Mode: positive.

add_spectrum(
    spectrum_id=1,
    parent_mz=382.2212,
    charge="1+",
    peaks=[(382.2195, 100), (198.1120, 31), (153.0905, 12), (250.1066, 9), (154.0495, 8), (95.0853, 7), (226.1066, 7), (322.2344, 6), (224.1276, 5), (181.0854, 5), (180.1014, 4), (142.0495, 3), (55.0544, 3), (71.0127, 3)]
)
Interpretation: Ion formula probably C20H32NO6+. A better scan would help confirm this. (p = 0.83). RT 5.0 min.
Annotated peaks: 55.0544 C4H7+ | 71.0127 C3H3O2+ | 95.0853 C7H11+ | 153.0905 C9H13O2+ | 154.0495 C7H8NO3+ | 180.1014 C10H14NO2+ | 181.0854 C10H13O3+ | 198.1120 C10H16NO3+ | 224.1276 C12H18NO3+ | 226.1066 C11H16NO4+ | 250.1066 C13H16NO4+ | 382.2195 C20H32NO6+ (precursor)

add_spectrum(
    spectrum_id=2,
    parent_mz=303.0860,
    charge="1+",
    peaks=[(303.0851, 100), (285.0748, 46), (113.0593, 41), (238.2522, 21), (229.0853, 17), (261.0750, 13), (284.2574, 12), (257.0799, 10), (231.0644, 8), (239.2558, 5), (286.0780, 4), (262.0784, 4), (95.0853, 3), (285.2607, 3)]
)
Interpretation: C16H15O6+; most likely C16H14O6 as [M+H]+. No structure assigned. (p = 0.85). RT 4.9 min.
Annotated peaks: 113.0593 C6H9O2+ | 229.0853 C14H13O3+ (loss of C2H2O3) | 231.0644 C13H11O4+ (loss of C3H4O2) | 257.0799 C15H13O4+ (loss of CH2O2) | 261.0750 C14H13O5+ (loss of C2H2O) | 285.0748 C16H13O5+ (loss of H2O) | 303.0851 C16H15O6+ (precursor)

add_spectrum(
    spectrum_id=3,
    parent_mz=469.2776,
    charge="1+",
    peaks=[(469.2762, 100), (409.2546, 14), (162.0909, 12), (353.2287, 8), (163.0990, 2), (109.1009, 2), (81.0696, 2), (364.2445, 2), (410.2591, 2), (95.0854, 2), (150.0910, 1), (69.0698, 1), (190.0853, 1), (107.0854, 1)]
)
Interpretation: Ion formula probably C25H41O8+. Another ion of the same compound would help confirm this. RT 4.9 min.

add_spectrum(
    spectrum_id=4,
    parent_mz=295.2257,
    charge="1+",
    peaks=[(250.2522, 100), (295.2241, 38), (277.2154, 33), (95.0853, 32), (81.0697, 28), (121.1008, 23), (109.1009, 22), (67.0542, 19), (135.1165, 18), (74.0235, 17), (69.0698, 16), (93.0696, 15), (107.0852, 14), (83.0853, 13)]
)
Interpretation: Ion formula C18H31O3+; adduct and structure open. (p = 1.00). RT 4.9 min.
Annotated peaks: 67.0542 C5H7+ | 69.0698 C5H9+ | 81.0697 C6H9+ | 83.0853 C6H11+ | 93.0696 C7H9+ | 95.0853 C7H11+ | 107.0852 C8H11+ | 109.1009 C8H13+ | 135.1165 C10H15+ | 277.2154 C18H29O2+ (loss of H2O) | 295.2241 C18H31O3+ (precursor)

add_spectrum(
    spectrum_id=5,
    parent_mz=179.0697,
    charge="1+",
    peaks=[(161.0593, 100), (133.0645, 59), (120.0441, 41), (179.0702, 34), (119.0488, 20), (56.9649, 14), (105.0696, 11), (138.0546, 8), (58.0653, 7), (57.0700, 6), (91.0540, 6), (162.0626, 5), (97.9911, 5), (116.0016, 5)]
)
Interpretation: C10H11O3+; most likely C10H10O3 as [M+H]+. No structure assigned. (p = 0.87). RT 5.0 min.
Annotated peaks: 91.0540 C7H7+ (loss of C3H4O3) | 105.0696 C8H9+ (loss of C2H2O3) | 119.0488 C8H7O+ (loss of C2H4O2) | 133.0645 C9H9O+ (loss of CH2O2) | 161.0593 C10H9O2+ (loss of H2O) | 179.0702 C10H11O3+ (precursor)

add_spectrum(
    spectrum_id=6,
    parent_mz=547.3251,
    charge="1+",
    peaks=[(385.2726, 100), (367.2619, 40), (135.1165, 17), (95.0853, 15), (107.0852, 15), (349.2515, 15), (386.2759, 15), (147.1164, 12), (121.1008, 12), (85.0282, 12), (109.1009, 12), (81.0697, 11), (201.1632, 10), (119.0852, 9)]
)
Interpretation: C31H47O8+; most likely C31H46O8 as [M+H]+. No structure assigned. (p = 0.85). RT 4.9 min.
Annotated peaks: 81.0697 C6H9+ | 85.0282 C4H5O2+ | 95.0853 C7H11+ | 107.0852 C8H11+ | 109.1009 C8H13+ | 119.0852 C9H11+ | 135.1165 C10H15+ | 147.1164 C11H15+ | 201.1632 C15H21+ | 349.2515 C25H33O+ | 367.2619 C25H35O2+ | 385.2726 C25H37O3+

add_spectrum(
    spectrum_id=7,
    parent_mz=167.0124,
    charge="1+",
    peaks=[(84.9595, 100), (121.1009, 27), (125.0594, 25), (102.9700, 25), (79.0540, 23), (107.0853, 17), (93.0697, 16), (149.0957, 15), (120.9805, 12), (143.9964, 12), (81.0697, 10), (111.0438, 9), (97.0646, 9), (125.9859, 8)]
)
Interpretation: Likely inorganic or metal-containing ion. A better scan would help confirm this. (p = 0.78). RT 5.0 min.

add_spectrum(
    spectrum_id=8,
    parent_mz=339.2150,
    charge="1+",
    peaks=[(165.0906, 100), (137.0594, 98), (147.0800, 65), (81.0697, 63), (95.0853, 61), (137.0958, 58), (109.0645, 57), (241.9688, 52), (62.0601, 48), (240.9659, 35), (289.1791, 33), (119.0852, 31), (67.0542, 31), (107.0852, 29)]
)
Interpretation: C19H31O5+; most likely C19H30O5 as [M+H]+. No structure assigned. (p = 0.78). RT 5.0 min.
Structure candidates for C19H30O5 [M+H]+, most likely first: COC(=O)C=C(C)C=C(C)CC(C)CCCCC1OC(=O)C1CO, p=0.08 | COCC1C(=O)OC1CCCCC(C)CC(C)=CC(C)=CC(=O)O, p=0.04 | none of these, p=0.88
Annotated peaks: 67.0542 C5H7+ | 81.0697 C6H9+ | 95.0853 C7H11+ | 107.0852 C8H11+ | 109.0645 C7H9O+ | 119.0852 C9H11+ | 137.0594 C8H9O2+ | 137.0958 C9H13O+ | 147.0800 C10H11O+ | 165.0906 C10H13O2+ | 289.1791 C18H25O3+ (loss of CH6O2)

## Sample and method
Organism or sample type: Alternaria
Acquired on: Q Exactive
Sample: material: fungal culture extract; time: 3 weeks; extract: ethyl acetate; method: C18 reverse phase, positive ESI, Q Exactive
Title: Chemical and Genetic Fungal Diversity
